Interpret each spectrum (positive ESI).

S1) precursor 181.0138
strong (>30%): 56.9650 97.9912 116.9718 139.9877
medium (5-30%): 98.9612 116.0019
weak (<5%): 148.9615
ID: Reads as inorganic or metal-containing ion. Estimated probability 0.80. RT 366 s.

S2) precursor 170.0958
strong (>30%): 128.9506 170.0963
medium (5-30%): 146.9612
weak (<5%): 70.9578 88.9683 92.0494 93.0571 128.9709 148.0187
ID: Tentative composition C12H12N+. RT 368 s.

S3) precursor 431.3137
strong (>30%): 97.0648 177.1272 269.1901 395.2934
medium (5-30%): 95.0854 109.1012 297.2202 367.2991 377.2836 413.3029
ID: Tentatively CC(CCCC(C)C1CCC2C3C(O)CC4=CC(=O)CCC4(C)C3CCC12C)C(=O)O (C27H42O4, [M+H]+). Estimated probability 0.63. RT 368 s.
Fragment ions: m/z 95.0854 C7H11+; m/z 97.0648 C6H9O+; m/z 109.1012 C8H13+; m/z 177.1272 C12H17O+; m/z 269.1901 C19H25O+ (C8H18O3 lost); m/z 297.2202 C21H29O+ (C6H14O3 lost); m/z 367.2991 C26H39O+ (CH2O2 + H2O lost); m/z 377.2836 C27H37O+ (3 H2O lost); m/z 395.2934 C27H39O2+ (2 H2O lost)
Structure candidates for C27H42O4 [M+H]+, most likely first: CC(CCCC(C)C1CCC2C3C(O)CC4=CC(=O)CCC4(C)C3CCC12C)C(=O)O 63%; something else 37%

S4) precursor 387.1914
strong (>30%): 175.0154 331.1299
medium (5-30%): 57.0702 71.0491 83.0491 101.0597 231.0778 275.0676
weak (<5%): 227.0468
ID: Tentative composition C21H27N2O5+. Estimated probability 0.75. RT 369 s.
Fragment ions: m/z 57.0702 C4H9+; m/z 71.0491 C4H7O+; m/z 83.0491 C5H7O+; m/z 101.0597 C5H9O2+; m/z 331.1299 C17H19N2O5+ (C4H8 lost)

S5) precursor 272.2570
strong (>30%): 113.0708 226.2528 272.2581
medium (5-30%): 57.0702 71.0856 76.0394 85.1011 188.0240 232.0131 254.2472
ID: The ion is C16H34NO2+. Class: Carboxylic acids and derivatives. Estimated probability 1.00. RT 369 s.
Fragment ions: m/z 57.0702 C4H9+; m/z 71.0856 C5H11+; m/z 76.0394 C2H6NO2+ (C14H28 lost); m/z 85.1011 C6H13+ (C10H21NO2 lost); m/z 226.2528 C15H32N+ (CH2O2 lost); m/z 254.2472 C16H32NO+ (H2O lost); m/z 272.2581 C16H34NO2+ (precursor)

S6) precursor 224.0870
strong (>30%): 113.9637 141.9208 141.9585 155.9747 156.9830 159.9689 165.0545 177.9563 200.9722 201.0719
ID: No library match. No formula scored well. RT 370 s.

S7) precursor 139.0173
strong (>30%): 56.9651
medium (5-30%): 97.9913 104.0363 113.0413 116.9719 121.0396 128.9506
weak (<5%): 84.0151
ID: Reads as calcium adduct ion (CaC4H7N2O+). Estimated probability 0.92. RT 370 s.

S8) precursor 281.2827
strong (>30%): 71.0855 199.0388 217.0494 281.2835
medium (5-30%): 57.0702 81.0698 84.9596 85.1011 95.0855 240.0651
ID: Tentative composition C19H37O+. This spectrum alone may not be enough to confirm it. RT 371 s.

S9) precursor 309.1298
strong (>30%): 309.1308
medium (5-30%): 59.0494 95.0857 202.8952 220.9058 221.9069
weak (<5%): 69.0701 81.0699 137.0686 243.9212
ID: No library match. No formula scored well. By mass alone: 95.0857 C7H11+, 81.0699 C6H9+, 69.0701 C5H9+, 59.0494 C3H7O+. RT 372 s.

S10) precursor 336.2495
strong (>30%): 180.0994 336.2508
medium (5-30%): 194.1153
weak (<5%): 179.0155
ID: [M+Na]+ of C18H35NO3; a weak lead is N-palmitoylglycine, CCCCCCCCCCCCCCCC(=O)NCC(=O)O or something close to it. A better scan would help confirm this. Estimated probability 0.52. RT 372 s.
Fragment ions: m/z 180.0994 C8H15NNaO2+ (C10H20O lost); m/z 194.1153 C9H17NNaO2+ (C9H18O lost); m/z 336.2508 C18H35NNaO3+ (precursor)
Structure candidates for C18H35NO3 [M+Na]+, most likely first: N-palmitoylglycine, CCCCCCCCCCCCCCCC(=O)NCC(=O)O 33%; 9-(nonanoylamino)nonanoic Acid, CCCCCCCCC(=O)NCCCCCCCCC(=O)O 5%; something else 62%

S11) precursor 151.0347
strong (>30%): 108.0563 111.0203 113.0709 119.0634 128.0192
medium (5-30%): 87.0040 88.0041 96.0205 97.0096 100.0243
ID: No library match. No formula scored well. RT 372 s.

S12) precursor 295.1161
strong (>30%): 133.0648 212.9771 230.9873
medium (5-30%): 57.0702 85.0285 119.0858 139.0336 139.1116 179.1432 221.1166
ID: Tentative composition C15H19O6+. Estimated probability 0.63. RT 376 s.
Fragment ions: m/z 57.0702 C4H9+; m/z 85.0285 C4H5O2+; m/z 119.0858 C9H11+ (C6H8O6 lost); m/z 133.0648 C9H9O+ (C6H10O5 lost); m/z 139.1116 C9H15O+ (C6H4O5 lost); m/z 179.1432 C12H19O+ (C3O5 lost); m/z 221.1166 C13H17O3+ (C2H2O3 lost)

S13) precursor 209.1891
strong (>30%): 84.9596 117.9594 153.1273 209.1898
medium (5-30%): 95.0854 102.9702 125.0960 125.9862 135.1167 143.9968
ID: Tentative composition C14H25O+. RT 378 s.

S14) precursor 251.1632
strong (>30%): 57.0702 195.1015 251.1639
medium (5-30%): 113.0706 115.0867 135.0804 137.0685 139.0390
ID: Tentatively 3,5-Di-Tert-Butyl-4-Hydroxybenzoic Acid, CC(C)(C)c1cc(C(=O)O)cc(C(C)(C)C)c1O (C15H22O3, [M+H]+). Estimated probability 0.68. RT 380 s.
Fragment ions: m/z 57.0702 C4H9+ (C11H14O3 lost); m/z 135.0804 C9H11O+ (C6H12O2 lost); m/z 139.0390 C7H7O3+ (C8H16 lost); m/z 195.1015 C11H15O3+ (C4H8 lost); m/z 251.1639 C15H23O3+ (precursor)
Structure candidates for C15H22O3 [M+H]+, most likely first: 3,5-Di-Tert-Butyl-4-Hydroxybenzoic Acid, CC(C)(C)c1cc(C(=O)O)cc(C(C)(C)C)c1O 68%; something else 32%

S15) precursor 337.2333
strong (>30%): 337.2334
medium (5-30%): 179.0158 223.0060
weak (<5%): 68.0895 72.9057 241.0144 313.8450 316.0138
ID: Tentative composition C18H34NaO4+. Another ion of the same compound would help confirm this. RT 381 s.

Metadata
Source: Ursus arctos
Mass spectrometer: Q Exactive
Method: LC-MS/MS, Q Exactive, DDA
Extract: 50% methanol
Material: feces
Data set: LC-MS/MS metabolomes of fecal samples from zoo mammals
